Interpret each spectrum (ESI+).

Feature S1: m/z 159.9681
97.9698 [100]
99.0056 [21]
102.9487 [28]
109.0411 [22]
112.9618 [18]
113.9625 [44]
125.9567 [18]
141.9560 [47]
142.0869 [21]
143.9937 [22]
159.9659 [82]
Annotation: Likely inorganic or metal-containing ion. A better scan would help confirm this. RT = 1.5 min

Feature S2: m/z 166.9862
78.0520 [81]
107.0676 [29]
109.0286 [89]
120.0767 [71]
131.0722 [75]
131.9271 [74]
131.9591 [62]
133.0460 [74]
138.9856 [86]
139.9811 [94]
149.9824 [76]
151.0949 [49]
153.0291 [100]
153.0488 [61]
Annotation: Likely inorganic or metal-containing ion. A better scan would help confirm this. RT = 1.5 min

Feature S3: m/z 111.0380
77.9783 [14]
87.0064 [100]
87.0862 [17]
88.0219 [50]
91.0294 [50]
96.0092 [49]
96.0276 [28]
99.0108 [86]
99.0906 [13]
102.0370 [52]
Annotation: Unassigned. RT = 1.5 min

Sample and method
Species: Homo sapiens
Instrument: maXis
Study design: Skin swabs from healthy volunteers were collected weekly over 9 weeks while beauty product use was stopped, then a set of common products was applied, then normal routines resumed. The study asks how personal care products change skin chemistry and how long their ingredients persist.
Material: skin swab, Arm
Method: C18 positive ESI, maXis Q-TOF
Clinical group: healthy
Time: week 8
Treatment: personal products resumed
Study: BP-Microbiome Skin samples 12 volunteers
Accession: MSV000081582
